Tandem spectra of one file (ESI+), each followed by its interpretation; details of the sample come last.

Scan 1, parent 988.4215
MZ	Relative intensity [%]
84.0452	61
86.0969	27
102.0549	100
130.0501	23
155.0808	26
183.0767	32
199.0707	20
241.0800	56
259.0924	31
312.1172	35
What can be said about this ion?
Low-mass fragments fit 130.0501 C5H8NO3+, 102.0549 C4H8NO2+, 86.0969 C5H12N+, 84.0452 C4H6NO+.

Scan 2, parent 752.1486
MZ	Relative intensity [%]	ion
70.0658	85	C4H8N+
97.0292	36	C5H5O2+
129.1018	30
136.0625	72	C5H6N5+
159.0599	41
213.0680	51
250.0930	82
303.1356	100
325.1186	79
405.0887	31
Annotation?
Tentatively 3'-dephospho-acetyl-coenzyme A, CC(=O)SCCNC(=O)CCNC(=O)C(O)C(C)(C)COP(=O)(O)OP(=O)(O)OCC1OC(n2cnc3c(N)ncnc32)C(O)C1O (C23H37N7O14P2S, [M+Na]+). Likely class: Fatty Acyls. Another ion of the same compound would help confirm this.

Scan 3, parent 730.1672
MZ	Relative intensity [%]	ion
70.0657	20	C4H8N+
88.0224	12	C3H6NS+
99.0560	16	C4H7N2O+
103.0214	12	C4H7OS+ from *CCSC(C)=O
136.0621	75	C5H6N5+ protonated adenine
142.0871	16	C7H12NO2+
159.0577	52
184.0970	13
201.0697	20
303.1352	100
Identity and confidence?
Likely 3'-dephospho-acetyl-coenzyme A, CC(=O)SCCNC(=O)CCNC(=O)C(O)C(C)(C)COP(=O)(O)OP(=O)(O)OCC1OC(n2cnc3c(N)ncnc32)C(O)C1O (C23H37N7O14P2S, [M+H]+). Likely class: Fatty Acyls.
Structure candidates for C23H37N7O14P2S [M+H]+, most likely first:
3'-dephospho-acetyl-coenzyme A, CC(=O)SCCNC(=O)CCNC(=O)C(O)C(C)(C)COP(=O)(O)OP(=O)(O)OCC1OC(n2cnc3c(N)ncnc32)C(O)C1O: 0.73
other: 0.27

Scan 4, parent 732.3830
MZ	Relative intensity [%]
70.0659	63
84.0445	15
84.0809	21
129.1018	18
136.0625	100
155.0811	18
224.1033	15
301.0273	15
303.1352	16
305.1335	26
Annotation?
Low-mass fragments fit 84.0809 C5H10N+, 84.0445 C4H6NO+, 70.0659 C4H8N+.

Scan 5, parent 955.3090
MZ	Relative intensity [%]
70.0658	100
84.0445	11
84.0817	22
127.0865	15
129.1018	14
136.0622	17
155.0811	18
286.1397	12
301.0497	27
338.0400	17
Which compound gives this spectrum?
Low-mass fragments fit 84.0445 C4H6NO+, 70.0658 C4H8N+.

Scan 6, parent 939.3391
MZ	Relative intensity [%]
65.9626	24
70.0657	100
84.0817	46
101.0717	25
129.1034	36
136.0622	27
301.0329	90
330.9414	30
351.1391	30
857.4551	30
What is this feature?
Low-mass fragments fit 101.0717 C4H9N2O+, 70.0657 C4H8N+.

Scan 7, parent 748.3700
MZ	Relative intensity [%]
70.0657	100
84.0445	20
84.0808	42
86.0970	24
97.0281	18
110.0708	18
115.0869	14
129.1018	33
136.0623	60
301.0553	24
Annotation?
Low-mass fragments fit 115.0869 C5H11N2O+, 110.0708 C5H8N3+, 86.0970 C5H12N+, 84.0808 C5H10N+, 84.0445 C4H6NO+, 70.0657 C4H8N+.

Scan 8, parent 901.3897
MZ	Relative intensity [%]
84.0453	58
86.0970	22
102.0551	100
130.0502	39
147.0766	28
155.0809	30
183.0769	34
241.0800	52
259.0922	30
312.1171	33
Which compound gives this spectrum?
Low-mass fragments fit 147.0766 C5H11N2O3+, 130.0502 C5H8NO3+, 102.0551 C4H8NO2+, 86.0970 C5H12N+.

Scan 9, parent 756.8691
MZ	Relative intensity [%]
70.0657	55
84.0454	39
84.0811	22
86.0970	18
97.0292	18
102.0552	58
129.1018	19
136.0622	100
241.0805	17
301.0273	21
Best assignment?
Low-mass fragments fit 102.0552 C4H8NO2+, 97.0292 C5H5O2+, 86.0970 C5H12N+, 84.0811 C5H10N+, 70.0657 C4H8N+.

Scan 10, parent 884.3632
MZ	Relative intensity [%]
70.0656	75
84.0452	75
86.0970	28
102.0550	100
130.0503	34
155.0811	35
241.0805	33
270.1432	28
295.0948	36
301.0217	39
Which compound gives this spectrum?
Low-mass fragments fit 130.0503 C5H8NO3+, 102.0550 C4H8NO2+, 86.0970 C5H12N+, 84.0452 C4H6NO+, 70.0656 C4H8N+.

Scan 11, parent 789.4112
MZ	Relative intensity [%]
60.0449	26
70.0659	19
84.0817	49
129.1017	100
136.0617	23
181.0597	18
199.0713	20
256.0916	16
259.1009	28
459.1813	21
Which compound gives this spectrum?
Low-mass fragments fit 70.0659 C4H8N+, 60.0449 C2H6NO+.

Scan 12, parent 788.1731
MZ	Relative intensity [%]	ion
70.0658	47	C4H8N+
84.0809	28	C5H10N+
99.0560	39	C4H7N2O+
129.1019	47
136.0623	100	C5H6N5+
142.0854	16
159.0575	41
259.0750	19
261.1277	24
317.1506	73
Annotation?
Ion C25H40N7O16P2S+, likely [M+H]+ of C25H39N7O16P2S; structure open. Likely class: Fatty Acyls.
Structure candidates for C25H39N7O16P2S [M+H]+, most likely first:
CC(C(=O)O)C(=O)SCCNC(=O)CCNC(=O)C(O)C(C)(C)COP(=O)(O)OP(=O)(O)OCC1OC(n2cnc3c(N)ncnc32)C(O)C1O: 0.50
other: 0.50

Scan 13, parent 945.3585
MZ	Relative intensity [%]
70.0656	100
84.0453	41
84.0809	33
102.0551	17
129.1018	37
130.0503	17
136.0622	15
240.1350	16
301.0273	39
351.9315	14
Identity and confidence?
Low-mass fragments fit 130.0503 C5H8NO3+, 102.0551 C4H8NO2+, 84.0809 C5H10N+, 70.0656 C4H8N+.

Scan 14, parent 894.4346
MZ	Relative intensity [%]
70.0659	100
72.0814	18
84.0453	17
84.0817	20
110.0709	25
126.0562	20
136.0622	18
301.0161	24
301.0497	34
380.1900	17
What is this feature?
Low-mass fragments fit 110.0709 C5H8N3+, 72.0814 C4H10N+, 70.0659 C4H8N+.

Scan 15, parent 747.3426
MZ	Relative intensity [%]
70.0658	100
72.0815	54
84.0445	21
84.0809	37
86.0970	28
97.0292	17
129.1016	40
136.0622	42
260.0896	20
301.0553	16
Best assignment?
Low-mass fragments fit 97.0292 C5H5O2+, 86.0970 C5H12N+, 84.0809 C5H10N+, 84.0445 C4H6NO+, 72.0815 C4H10N+, 70.0658 C4H8N+.

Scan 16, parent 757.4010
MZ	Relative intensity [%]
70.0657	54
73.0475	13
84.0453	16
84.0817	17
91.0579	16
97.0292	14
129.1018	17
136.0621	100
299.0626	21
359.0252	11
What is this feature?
Low-mass fragments fit 97.0292 C5H5O2+, 70.0657 C4H8N+.

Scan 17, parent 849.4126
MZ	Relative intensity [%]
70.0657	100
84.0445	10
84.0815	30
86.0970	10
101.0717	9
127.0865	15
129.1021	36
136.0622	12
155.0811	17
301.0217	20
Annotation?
Low-mass fragments fit 101.0717 C4H9N2O+, 86.0970 C5H12N+, 84.0815 C5H10N+, 84.0445 C4H6NO+, 70.0657 C4H8N+.

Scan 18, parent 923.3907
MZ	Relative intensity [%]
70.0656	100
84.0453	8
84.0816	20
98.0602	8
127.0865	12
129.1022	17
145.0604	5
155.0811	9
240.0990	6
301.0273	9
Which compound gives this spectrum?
Low-mass fragments fit 145.0604 C5H9N2O3+, 98.0602 C5H8NO+, 84.0816 C5H10N+, 70.0656 C4H8N+.

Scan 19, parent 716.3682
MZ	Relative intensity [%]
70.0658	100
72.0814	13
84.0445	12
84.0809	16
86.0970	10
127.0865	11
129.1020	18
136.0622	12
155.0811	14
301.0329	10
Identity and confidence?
Low-mass fragments fit 86.0970 C5H12N+, 84.0809 C5H10N+, 84.0445 C4H6NO+, 72.0814 C4H10N+, 70.0658 C4H8N+.

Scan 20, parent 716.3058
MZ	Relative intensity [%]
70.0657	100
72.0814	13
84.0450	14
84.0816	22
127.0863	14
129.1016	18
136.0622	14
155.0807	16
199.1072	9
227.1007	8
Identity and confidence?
Low-mass fragments fit 84.0816 C5H10N+, 84.0450 C4H6NO+, 72.0814 C4H10N+, 70.0657 C4H8N+.

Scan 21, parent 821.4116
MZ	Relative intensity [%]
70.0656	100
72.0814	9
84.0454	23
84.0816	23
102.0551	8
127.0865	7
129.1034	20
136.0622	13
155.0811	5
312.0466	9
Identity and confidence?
Low-mass fragments fit 102.0551 C4H8NO2+, 84.0816 C5H10N+, 72.0814 C4H10N+, 70.0656 C4H8N+.

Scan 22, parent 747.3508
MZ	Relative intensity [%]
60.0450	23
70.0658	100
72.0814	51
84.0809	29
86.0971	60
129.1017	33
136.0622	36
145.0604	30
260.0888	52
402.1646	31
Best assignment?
Low-mass fragments fit 145.0604 C5H9N2O3+, 86.0971 C5H12N+, 84.0809 C5H10N+, 72.0814 C4H10N+, 70.0658 C4H8N+, 60.0450 C2H6NO+.

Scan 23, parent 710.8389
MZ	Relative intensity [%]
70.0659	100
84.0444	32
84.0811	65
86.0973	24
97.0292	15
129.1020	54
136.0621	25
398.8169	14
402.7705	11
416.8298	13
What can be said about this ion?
Low-mass fragments fit 97.0292 C5H5O2+, 84.0811 C5H10N+, 84.0444 C4H6NO+, 70.0659 C4H8N+.

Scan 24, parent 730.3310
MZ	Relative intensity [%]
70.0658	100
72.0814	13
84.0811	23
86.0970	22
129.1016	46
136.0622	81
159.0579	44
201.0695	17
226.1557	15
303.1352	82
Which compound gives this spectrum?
Low-mass fragments fit 86.0970 C5H12N+, 84.0811 C5H10N+, 72.0814 C4H10N+, 70.0658 C4H8N+.

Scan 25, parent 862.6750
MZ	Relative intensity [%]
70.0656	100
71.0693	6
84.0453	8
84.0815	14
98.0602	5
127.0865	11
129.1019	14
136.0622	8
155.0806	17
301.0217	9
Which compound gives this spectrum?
Low-mass fragments fit 84.0815 C5H10N+, 70.0656 C4H8N+.

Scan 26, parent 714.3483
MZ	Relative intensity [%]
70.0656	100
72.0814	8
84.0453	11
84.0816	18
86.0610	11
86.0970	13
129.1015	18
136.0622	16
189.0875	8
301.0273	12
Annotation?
Low-mass fragments fit 86.0970 C5H12N+, 84.0816 C5H10N+, 72.0814 C4H10N+, 70.0656 C4H8N+.

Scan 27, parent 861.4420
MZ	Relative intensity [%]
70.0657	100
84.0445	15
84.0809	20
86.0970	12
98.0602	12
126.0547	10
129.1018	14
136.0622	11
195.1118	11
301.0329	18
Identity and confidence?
Low-mass fragments fit 98.0602 C5H8NO+, 86.0970 C5H12N+, 84.0809 C5H10N+, 84.0445 C4H6NO+, 70.0657 C4H8N+.

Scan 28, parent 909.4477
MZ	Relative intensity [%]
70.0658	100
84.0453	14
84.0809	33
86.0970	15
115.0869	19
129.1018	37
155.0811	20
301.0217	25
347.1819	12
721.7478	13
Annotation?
Low-mass fragments fit 115.0869 C5H11N2O+, 86.0970 C5H12N+, 84.0809 C5H10N+, 70.0658 C4H8N+.

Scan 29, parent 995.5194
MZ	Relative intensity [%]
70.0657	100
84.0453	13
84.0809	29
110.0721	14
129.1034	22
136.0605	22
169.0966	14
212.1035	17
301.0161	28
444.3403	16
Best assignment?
Low-mass fragments fit 84.0809 C5H10N+, 70.0657 C4H8N+.

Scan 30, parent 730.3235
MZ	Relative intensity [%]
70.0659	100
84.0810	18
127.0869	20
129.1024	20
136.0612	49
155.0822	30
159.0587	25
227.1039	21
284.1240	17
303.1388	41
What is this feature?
Low-mass fragments fit 84.0810 C5H10N+, 70.0659 C4H8N+.

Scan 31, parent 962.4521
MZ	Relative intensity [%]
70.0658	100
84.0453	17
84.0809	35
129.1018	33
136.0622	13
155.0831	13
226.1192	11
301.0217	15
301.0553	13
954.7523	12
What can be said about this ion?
Low-mass fragments fit 84.0809 C5H10N+, 70.0658 C4H8N+.

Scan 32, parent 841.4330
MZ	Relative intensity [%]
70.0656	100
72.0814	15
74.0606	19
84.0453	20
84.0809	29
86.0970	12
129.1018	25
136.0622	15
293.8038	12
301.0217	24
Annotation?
Low-mass fragments fit 86.0970 C5H12N+, 84.0809 C5H10N+, 74.0606 C3H8NO+, 72.0814 C4H10N+, 70.0656 C4H8N+.

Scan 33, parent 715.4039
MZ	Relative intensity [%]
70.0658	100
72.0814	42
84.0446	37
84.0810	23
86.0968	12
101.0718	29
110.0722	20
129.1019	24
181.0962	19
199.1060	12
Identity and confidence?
Low-mass fragments fit 101.0718 C4H9N2O+, 86.0968 C5H12N+, 84.0810 C5H10N+, 84.0446 C4H6NO+, 72.0814 C4H10N+, 70.0658 C4H8N+.

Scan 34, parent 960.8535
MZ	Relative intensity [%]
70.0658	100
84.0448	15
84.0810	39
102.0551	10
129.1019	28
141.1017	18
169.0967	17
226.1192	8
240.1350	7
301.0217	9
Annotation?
Low-mass fragments fit 102.0551 C4H8NO2+, 84.0810 C5H10N+, 84.0448 C4H6NO+, 70.0658 C4H8N+.

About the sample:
Study organism: Rattus norvegicus
Instrument: Thermo Q Exactive HF-X Orbitrap
Preparation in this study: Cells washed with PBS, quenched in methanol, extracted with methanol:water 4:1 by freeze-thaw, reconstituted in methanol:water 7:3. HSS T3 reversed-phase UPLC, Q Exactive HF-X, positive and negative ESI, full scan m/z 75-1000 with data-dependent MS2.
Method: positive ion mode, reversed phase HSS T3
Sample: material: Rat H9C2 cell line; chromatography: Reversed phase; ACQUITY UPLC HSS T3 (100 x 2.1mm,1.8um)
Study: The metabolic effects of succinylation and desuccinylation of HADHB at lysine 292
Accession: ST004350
